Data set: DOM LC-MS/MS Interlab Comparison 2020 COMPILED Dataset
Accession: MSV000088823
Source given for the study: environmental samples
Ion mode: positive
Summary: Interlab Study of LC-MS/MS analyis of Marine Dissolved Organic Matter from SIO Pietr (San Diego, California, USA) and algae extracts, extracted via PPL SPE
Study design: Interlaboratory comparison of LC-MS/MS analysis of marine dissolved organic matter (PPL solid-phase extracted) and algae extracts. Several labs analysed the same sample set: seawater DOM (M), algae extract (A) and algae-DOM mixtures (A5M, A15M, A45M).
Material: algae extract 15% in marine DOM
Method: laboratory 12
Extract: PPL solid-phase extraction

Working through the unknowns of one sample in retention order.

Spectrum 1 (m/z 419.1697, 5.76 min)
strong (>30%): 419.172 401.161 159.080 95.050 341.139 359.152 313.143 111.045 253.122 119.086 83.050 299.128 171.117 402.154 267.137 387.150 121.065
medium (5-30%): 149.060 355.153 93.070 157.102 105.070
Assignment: Likely formula C22H26O8 ([M+H]+, ion C22H27O8+).
Assigned peaks: 83.050 = C5H7O+; 93.070 = C7H9+; 95.050 = C6H7O+; 105.070 = C8H9+; 111.045 = C6H7O2+; 119.086 = C9H11+; 121.065 = C8H9O+; 149.060 = C9H9O2+; 157.102 = C12H13+; 159.080 = C11H11O+; 171.117 = C13H15+; 253.122 = C17H17O2+ loss of C5H10O6; 299.128 = C18H19O4+ loss of C4H8O4; 313.143 = C19H21O4+ loss of C3H6O4; 341.139 = C20H21O5+ loss of C2H6O3; 401.161 = C22H25O7+ loss of H2O; 419.172 = precursor

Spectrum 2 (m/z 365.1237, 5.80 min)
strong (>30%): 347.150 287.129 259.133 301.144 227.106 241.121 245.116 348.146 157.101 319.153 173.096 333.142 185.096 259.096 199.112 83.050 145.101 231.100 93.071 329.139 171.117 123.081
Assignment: Likely calcium adduct ion: CaC13H24N3O5Na+.

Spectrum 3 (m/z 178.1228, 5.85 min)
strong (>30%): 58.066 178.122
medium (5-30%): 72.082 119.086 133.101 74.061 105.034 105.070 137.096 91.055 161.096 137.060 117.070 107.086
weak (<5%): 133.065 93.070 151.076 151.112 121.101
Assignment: Best ion formula, uncertain: C11H16NO+.
Assigned peaks: 58.066 = C3H8N+ loss of C8H8O; 72.082 = C4H10N+ loss of C7H6O; 74.061 = C3H8NO+ loss of C8H8; 91.055 = C7H7+ loss of C4H9NO; 93.070 = C7H9+ loss of C4H7NO; 105.034 = C7H5O+ loss of C4H11N; 105.070 = C8H9+ loss of C3H7NO; 107.086 = C8H11+ loss of C3H5NO; 117.070 = C9H9+ loss of C2H7NO; 119.086 = C9H11+ loss of C2H5NO; 133.065 = C9H9O+ loss of C2H7N; 137.096 = C9H13O+ loss of C2H3N; 151.112 = C10H15O+ loss of HCN; 161.096 = C11H13O+ loss of NH3; 178.122 = precursor

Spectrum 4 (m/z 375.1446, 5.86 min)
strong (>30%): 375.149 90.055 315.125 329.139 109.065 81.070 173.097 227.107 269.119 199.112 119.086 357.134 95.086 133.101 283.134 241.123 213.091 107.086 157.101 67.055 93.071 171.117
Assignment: Likely formula C20H22O7 ([M+H]+, ion C20H23O7+).
Assigned peaks: 67.055 = C5H7+; 81.070 = C6H9+; 93.071 = C7H9+; 95.086 = C7H11+; 107.086 = C8H11+; 109.065 = C7H9O+; 119.086 = C9H11+; 157.101 = C12H13+; 171.117 = C13H15+; 173.097 = C12H13O+; 199.112 = C14H15O+ loss of C6H8O6; 213.091 = C14H13O2+ loss of C6H10O5; 227.107 = C15H15O2+ loss of C5H8O5; 241.123 = C16H17O2+ loss of C4H6O5; 269.119 = C17H17O3+ loss of C3H6O4; 283.134 = C18H19O3+ loss of C2H4O4; 315.125 = C18H19O5+ loss of C2H4O2; 329.139 = C19H21O5+ loss of CH2O2; 357.134 = C20H21O6+ loss of H2O; 375.149 = precursor

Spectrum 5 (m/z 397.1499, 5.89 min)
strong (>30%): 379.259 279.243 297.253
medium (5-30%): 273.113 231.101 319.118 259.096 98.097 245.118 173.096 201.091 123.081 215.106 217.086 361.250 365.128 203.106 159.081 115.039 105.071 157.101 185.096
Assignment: Likely calcium adduct ion: CaC13H29N2O9+.

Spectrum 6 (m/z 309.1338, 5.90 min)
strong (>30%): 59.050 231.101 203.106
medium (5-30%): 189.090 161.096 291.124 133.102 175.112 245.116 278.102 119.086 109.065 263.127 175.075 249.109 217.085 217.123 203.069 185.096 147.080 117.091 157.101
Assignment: Losses from the precursor: H2O to 291.124, C6H10O5 to 147.080. By mass alone: 119.086 C9H11+, 117.091 C6H13O2+, 109.065 C7H9O+. No formula scored well. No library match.

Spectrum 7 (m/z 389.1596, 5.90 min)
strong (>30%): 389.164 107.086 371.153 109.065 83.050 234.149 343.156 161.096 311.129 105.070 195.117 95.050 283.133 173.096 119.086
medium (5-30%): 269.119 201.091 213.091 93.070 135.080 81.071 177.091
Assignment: Likely formula C21H24O7 ([M+H]+, ion C21H25O7+).
Assigned peaks: 81.071 = C6H9+; 83.050 = C5H7O+; 93.070 = C7H9+; 95.050 = C6H7O+; 105.070 = C8H9+; 107.086 = C8H11+; 109.065 = C7H9O+; 119.086 = C9H11+; 135.080 = C9H11O+; 161.096 = C11H13O+; 173.096 = C12H13O+; 177.091 = C11H13O2+; 195.117 = C15H15+ loss of C6H10O7; 201.091 = C13H13O2+ loss of C8H12O5; 213.091 = C14H13O2+ loss of C7H12O5; 269.119 = C17H17O3+ loss of C4H8O4; 283.133 = C18H19O3+ loss of C3H6O4; 311.129 = C19H19O4+ loss of C2H6O3; 343.156 = C20H23O5+ loss of CH2O2; 389.164 = precursor

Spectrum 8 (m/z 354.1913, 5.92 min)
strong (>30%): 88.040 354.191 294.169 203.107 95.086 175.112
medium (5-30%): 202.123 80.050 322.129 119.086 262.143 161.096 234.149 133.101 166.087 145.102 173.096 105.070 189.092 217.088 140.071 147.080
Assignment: Likely formula C18H27NO6 ([M+H]+, ion C18H28NO6+).
Assigned peaks: 80.050 = C5H6N+; 88.040 = C3H6NO2+; 95.086 = C7H11+; 105.070 = C8H9+; 119.086 = C9H11+; 140.071 = C7H10NO2+; 145.102 = C11H13+; 147.080 = C10H11O+; 161.096 = C11H13O+ loss of C7H15NO5; 166.087 = C9H12NO2+ loss of C9H16O4; 173.096 = C12H13O+ loss of C6H15NO5; 175.112 = C12H15O+ loss of C6H13NO5; 189.092 = C12H13O2+ loss of C6H15NO4; 202.123 = C13H16NO+ loss of C5H12O5; 203.107 = C13H15O2+ loss of C5H13NO4; 234.149 = C14H20NO2+ loss of C4H8O4; 354.191 = precursor

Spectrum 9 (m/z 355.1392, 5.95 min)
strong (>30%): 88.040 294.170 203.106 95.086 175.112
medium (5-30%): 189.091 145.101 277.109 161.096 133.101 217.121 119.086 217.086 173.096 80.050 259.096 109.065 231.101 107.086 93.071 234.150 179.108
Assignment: Likely formula C17H22O8 ([M+H]+, ion C17H23O8+).
Assigned peaks: 93.071 = C7H9+; 95.086 = C7H11+; 107.086 = C8H11+; 109.065 = C7H9O+; 119.086 = C9H11+; 145.101 = C11H13+; 161.096 = C11H13O+ loss of C6H10O7; 173.096 = C12H13O+ loss of C5H10O7; 175.112 = C12H15O+ loss of C5H8O7; 179.108 = C11H15O2+ loss of C6H8O6; 189.091 = C12H13O2+ loss of C5H10O6; 203.106 = C13H15O2+ loss of C4H8O6; 217.086 = C13H13O3+ loss of C4H10O5; 277.109 = C15H17O5+ loss of C2H6O3

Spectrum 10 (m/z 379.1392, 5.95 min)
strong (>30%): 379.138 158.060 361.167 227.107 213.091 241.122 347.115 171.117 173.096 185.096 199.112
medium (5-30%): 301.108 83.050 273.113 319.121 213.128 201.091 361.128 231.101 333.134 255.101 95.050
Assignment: The ion is C19H23O8+.
Assigned peaks: 83.050 = C5H7O+; 95.050 = C6H7O+; 171.117 = C13H15+; 173.096 = C12H13O+; 185.096 = C13H13O+ loss of C6H10O7; 199.112 = C14H15O+ loss of C5H8O7; 201.091 = C13H13O2+ loss of C6H10O6; 213.091 = C14H13O2+ loss of C5H10O6; 213.128 = C15H17O+ loss of C4H6O7; 227.107 = C15H15O2+ loss of C4H8O6; 231.101 = C14H15O3+ loss of C5H8O5; 255.101 = C16H15O3+ loss of C3H8O5; 273.113 = C16H17O4+ loss of C3H6O4; 301.108 = C17H17O5+ loss of C2H6O3; 333.134 = C18H21O6+ loss of CH2O2; 347.115 = C18H19O7+ loss of CH4O; 379.138 = precursor

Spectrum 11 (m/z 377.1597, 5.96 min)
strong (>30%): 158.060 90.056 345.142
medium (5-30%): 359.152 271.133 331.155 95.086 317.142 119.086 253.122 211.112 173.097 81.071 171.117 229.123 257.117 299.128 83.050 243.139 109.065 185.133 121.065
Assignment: Losses from the precursor: CH2O2 to 331.155. By mass alone: 171.117 C13H15+, 121.065 C8H9O+, 119.086 C9H11+, 109.065 C7H9O+, 95.086 C7H11+, 90.056 C3H8NO2+, 83.050 C5H7O+, 81.071 C6H9+. No formula scored well. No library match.

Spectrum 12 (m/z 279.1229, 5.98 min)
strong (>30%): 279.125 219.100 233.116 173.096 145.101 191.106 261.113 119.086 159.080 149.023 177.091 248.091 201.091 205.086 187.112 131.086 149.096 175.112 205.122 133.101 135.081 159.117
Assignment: The ion is C15H19O5+.
Assigned peaks: 119.086 = C9H11+ loss of C6H8O5; 131.086 = C10H11+ loss of C5H8O5; 135.081 = C9H11O+ loss of C6H8O4; 145.101 = C11H13+ loss of C4H6O5; 149.023 = C8H5O3+ loss of C7H14O2; 149.096 = C10H13O+ loss of C5H6O4; 159.080 = C11H11O+ loss of C4H8O4; 159.117 = C12H15+ loss of C3H4O5; 173.096 = C12H13O+ loss of C3H6O4; 175.112 = C12H15O+ loss of C3H4O4; 177.091 = C11H13O2+ loss of C4H6O3; 187.112 = C13H15O+ loss of C2H4O4; 191.106 = C12H15O2+ loss of C3H4O3; 201.091 = C13H13O2+ loss of C2H6O3; 205.122 = C13H17O2+ loss of C2H2O3; 261.113 = C15H17O4+ loss of H2O; 279.125 = precursor

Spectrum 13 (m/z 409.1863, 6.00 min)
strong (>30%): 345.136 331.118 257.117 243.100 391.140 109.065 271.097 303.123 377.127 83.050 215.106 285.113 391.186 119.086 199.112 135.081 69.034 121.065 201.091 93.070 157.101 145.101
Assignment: Likely formula C21H28O8 ([M+H]+, ion C21H29O8+).
Assigned peaks: 69.034 = C4H5O+; 83.050 = C5H7O+; 93.070 = C7H9+; 109.065 = C7H9O+; 119.086 = C9H11+; 121.065 = C8H9O+; 135.081 = C9H11O+; 145.101 = C11H13+; 157.101 = C12H13+; 199.112 = C14H15O+; 201.091 = C13H13O2+; 257.117 = C16H17O3+ loss of C5H12O5; 303.123 = C17H19O5+ loss of C4H10O3; 331.118 = C18H19O6+ loss of C3H10O2

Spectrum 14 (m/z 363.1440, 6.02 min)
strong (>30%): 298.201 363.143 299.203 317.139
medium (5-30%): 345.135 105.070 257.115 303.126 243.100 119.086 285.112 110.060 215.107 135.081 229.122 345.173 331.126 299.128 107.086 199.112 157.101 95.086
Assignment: Likely formula C19H22O7 ([M+H]+, ion C19H23O7+).
Candidates for C19H22O7 [M+H]+, with the chance of each: Nagilactone C, CC(C)c1oc(=O)cc2c1C(O)C1OC(=O)C3(C)C(O)C4OC4C2(C)C13 14%; not listed 86%
Assigned peaks: 95.086 = C7H11+; 105.070 = C8H9+; 107.086 = C8H11+; 119.086 = C9H11+; 135.081 = C9H11O+; 157.101 = C12H13+; 199.112 = C14H15O+ loss of C5H8O6; 215.107 = C14H15O2+ loss of C5H8O5; 229.122 = C15H17O2+ loss of C4H6O5; 285.112 = C17H17O4+ loss of C2H6O3; 299.128 = C18H19O4+ loss of CH2O2 + H2O; 317.139 = C18H21O5+ loss of CH2O2; 345.135 = C19H21O6+ loss of H2O; 363.143 = precursor

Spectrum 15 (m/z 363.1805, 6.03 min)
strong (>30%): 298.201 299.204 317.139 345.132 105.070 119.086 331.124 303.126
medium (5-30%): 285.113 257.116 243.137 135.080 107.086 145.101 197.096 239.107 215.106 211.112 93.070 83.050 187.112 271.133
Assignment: Losses from the precursor: C2H6O to 317.139. By mass alone: 145.101 C11H13+, 119.086 C9H11+, 107.086 C8H11+, 105.070 C8H9+, 93.070 C7H9+, 83.050 C5H7O+. No formula scored well. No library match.

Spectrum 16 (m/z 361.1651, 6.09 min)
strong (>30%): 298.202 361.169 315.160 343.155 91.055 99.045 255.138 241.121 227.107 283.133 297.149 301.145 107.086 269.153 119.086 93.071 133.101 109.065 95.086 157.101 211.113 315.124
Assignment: The ion is C20H25O6+.
Assigned peaks: 91.055 = C7H7+; 93.071 = C7H9+; 95.086 = C7H11+; 99.045 = C5H7O2+; 107.086 = C8H11+; 109.065 = C7H9O+; 119.086 = C9H11+; 157.101 = C12H13+; 211.113 = C15H15O+ loss of C5H10O5; 227.107 = C15H15O2+ loss of C5H10O4; 255.138 = C17H19O2+ loss of C3H6O4; 283.133 = C18H19O3+ loss of C2H6O3; 297.149 = C19H21O3+ loss of CH2O2 + H2O; 301.145 = C18H21O4+ loss of C2H4O2; 315.124 = C18H19O5+ loss of C2H6O; 315.160 = C19H23O4+ loss of CH2O2; 343.155 = C20H23O5+ loss of H2O; 361.169 = precursor

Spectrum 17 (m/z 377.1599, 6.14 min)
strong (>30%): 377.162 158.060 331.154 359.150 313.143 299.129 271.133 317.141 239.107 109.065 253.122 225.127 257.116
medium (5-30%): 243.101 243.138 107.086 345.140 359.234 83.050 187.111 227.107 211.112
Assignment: Likely formula C20H24O7 ([M+H]+, ion C20H25O7+).
Assigned peaks: 83.050 = C5H7O+; 107.086 = C8H11+; 109.065 = C7H9O+; 211.112 = C15H15O+ loss of C5H10O6; 227.107 = C15H15O2+ loss of C5H10O5; 239.107 = C16H15O2+ loss of C4H10O5; 243.138 = C16H19O2+ loss of C4H6O5; 253.122 = C17H17O2+ loss of C3H8O5; 271.133 = C17H19O3+ loss of C3H6O4; 299.129 = C18H19O4+ loss of C2H6O3; 313.143 = C19H21O4+ loss of CH2O2 + H2O; 331.154 = C19H23O5+ loss of CH2O2; 359.150 = C20H23O6+ loss of H2O; 377.162 = precursor

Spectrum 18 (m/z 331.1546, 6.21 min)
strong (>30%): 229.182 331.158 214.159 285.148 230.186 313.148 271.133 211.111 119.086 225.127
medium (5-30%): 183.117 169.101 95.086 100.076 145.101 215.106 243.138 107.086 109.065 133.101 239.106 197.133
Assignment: Likely formula C19H22O5 ([M+H]+, ion C19H23O5+).
Assigned peaks: 95.086 = C7H11+; 107.086 = C8H11+; 109.065 = C7H9O+; 119.086 = C9H11+; 145.101 = C11H13+ loss of C8H10O5; 169.101 = C13H13+ loss of C6H10O5; 183.117 = C14H15+ loss of C5H8O5; 197.133 = C15H17+ loss of C4H6O5; 211.111 = C15H15O+ loss of C4H8O4; 215.106 = C14H15O2+ loss of C5H8O3; 225.127 = C16H17O+ loss of C3H6O4; 243.138 = C16H19O2+ loss of C3H4O3; 271.133 = C17H19O3+ loss of C2H4O2; 331.158 = precursor

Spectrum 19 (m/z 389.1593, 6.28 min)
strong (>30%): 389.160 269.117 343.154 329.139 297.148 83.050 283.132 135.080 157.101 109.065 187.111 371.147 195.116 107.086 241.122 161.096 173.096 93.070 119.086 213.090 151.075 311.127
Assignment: The ion is C21H25O7+.
Assigned peaks: 83.050 = C5H7O+; 93.070 = C7H9+; 107.086 = C8H11+; 109.065 = C7H9O+; 119.086 = C9H11+; 135.080 = C9H11O+; 151.075 = C9H11O2+; 157.101 = C12H13+; 161.096 = C11H13O+; 173.096 = C12H13O+; 187.111 = C13H15O+; 195.116 = C15H15+ loss of C6H10O7; 329.139 = C19H21O5+ loss of C2H4O2; 343.154 = C20H23O5+ loss of CH2O2; 389.160 = precursor

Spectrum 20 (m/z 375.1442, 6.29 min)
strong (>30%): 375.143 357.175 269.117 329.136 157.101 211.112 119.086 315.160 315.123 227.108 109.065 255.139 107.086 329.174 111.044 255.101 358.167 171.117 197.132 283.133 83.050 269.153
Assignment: Likely formula C20H22O7 ([M+H]+, ion C20H23O7+).
Assigned peaks: 83.050 = C5H7O+; 107.086 = C8H11+; 109.065 = C7H9O+; 111.044 = C6H7O2+; 119.086 = C9H11+; 157.101 = C12H13+; 171.117 = C13H15+; 197.132 = C15H17+ loss of C5H6O7; 211.112 = C15H15O+ loss of C5H8O6; 227.108 = C15H15O2+ loss of C5H8O5; 255.101 = C16H15O3+ loss of C4H8O4; 255.139 = C17H19O2+ loss of C3H4O5; 269.117 = C17H17O3+ loss of C3H6O4; 283.133 = C18H19O3+ loss of C2H4O4; 315.123 = C18H19O5+ loss of C2H4O2; 375.143 = precursor

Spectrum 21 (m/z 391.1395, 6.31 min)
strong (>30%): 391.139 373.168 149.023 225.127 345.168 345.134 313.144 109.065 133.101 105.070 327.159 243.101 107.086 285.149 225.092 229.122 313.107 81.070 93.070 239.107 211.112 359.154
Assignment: Best ion formula, uncertain: C20H23O8+.
Assigned peaks: 81.070 = C6H9+; 93.070 = C7H9+; 105.070 = C8H9+; 107.086 = C8H11+; 109.065 = C7H9O+; 149.023 = C8H5O3+; 211.112 = C15H15O+ loss of C5H8O7; 225.092 = C15H13O2+ loss of C5H10O6; 229.122 = C15H17O2+ loss of C5H6O6; 239.107 = C16H15O2+ loss of C4H8O6; 285.149 = C18H21O3+ loss of C2H2O5; 313.107 = C18H17O5+ loss of C2H6O3; 313.144 = C19H21O4+ loss of CH2O4; 345.134 = C19H21O6+ loss of CH2O2; 391.139 = precursor

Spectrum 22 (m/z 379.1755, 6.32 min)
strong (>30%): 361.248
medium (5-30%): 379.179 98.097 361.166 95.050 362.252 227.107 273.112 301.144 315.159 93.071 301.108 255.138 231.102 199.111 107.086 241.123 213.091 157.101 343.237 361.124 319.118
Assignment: Likely formula C20H26O7 ([M+H]+, ion C20H27O7+).
